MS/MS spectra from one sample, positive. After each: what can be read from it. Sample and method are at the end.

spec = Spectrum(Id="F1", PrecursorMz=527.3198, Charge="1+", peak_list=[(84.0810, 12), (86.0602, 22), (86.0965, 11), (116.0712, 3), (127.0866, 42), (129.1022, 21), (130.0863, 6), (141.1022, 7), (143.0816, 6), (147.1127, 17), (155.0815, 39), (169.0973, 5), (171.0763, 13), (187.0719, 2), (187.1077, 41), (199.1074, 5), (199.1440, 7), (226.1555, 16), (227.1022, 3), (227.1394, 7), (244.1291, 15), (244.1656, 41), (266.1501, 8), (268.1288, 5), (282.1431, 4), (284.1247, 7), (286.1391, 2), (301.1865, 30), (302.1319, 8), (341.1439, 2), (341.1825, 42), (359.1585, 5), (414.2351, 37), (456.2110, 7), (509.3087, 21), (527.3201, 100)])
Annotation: Neutral losses: H2O to 509.3087. By mass alone: 171.0763 C7H11N2O3+, 169.0973 C8H13N2O2+, 147.1127 C6H15N2O2+, 143.0816 C6H11N2O2+, 141.1022 C7H13N2O+, 130.0863 C6H12NO2+, 129.1022 C6H13N2O+, 116.0712 C5H10NO2+, 86.0965 C5H12N+, 86.0602 C4H8NO+, 84.0810 C5H10N+. Formula candidates: C24H43N6O7+ (97% of fragment height). Retention 0.6 min.

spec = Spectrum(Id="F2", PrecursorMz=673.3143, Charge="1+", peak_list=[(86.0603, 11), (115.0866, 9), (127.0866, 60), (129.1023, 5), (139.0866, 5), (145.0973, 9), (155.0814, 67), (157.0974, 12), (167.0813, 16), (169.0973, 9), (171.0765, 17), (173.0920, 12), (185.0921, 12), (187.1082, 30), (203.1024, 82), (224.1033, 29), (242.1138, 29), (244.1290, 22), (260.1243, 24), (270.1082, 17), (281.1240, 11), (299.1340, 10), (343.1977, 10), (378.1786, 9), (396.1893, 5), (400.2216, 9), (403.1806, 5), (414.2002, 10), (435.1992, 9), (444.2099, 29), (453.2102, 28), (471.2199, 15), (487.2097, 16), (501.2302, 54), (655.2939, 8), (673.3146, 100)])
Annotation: By mass alone: 173.0920 C7H13N2O3+, 171.0765 C7H11N2O3+, 169.0973 C8H13N2O2+, 167.0813 C8H11N2O2+, 157.0974 C7H13N2O2+, 145.0973 C6H13N2O2+, 139.0866 C7H11N2O+, 129.1023 C6H13N2O+, 115.0866 C5H11N2O+, 86.0603 C4H8NO+. Retention 0.5 min.

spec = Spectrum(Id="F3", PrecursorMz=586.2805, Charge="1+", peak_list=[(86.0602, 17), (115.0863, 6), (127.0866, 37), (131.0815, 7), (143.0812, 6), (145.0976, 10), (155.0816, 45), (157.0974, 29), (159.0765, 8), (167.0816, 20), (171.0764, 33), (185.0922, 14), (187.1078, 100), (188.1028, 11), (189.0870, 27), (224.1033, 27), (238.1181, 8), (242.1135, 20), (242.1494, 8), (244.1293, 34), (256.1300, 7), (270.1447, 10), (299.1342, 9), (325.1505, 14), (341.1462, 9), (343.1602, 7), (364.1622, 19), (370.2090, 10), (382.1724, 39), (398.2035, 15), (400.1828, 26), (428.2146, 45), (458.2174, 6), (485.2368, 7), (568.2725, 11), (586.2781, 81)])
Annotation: By mass alone: 171.0764 C7H11N2O3+, 167.0816 C8H11N2O2+, 159.0765 C6H11N2O3+, 157.0974 C7H13N2O2+, 145.0976 C6H13N2O2+, 143.0812 C6H11N2O2+, 131.0815 C5H11N2O2+, 115.0863 C5H11N2O+, 86.0602 C4H8NO+. Formula candidates: C27H44N3O9S+ (93% of fragment height). Retention 0.6 min.

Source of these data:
Sample origin: Pseudomonas sp. 1606
Instrument: Q Exactive
Preparation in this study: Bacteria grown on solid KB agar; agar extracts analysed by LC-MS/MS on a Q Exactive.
Sample metadata: time: 24 h
Dataset: Pseud Bac interaction
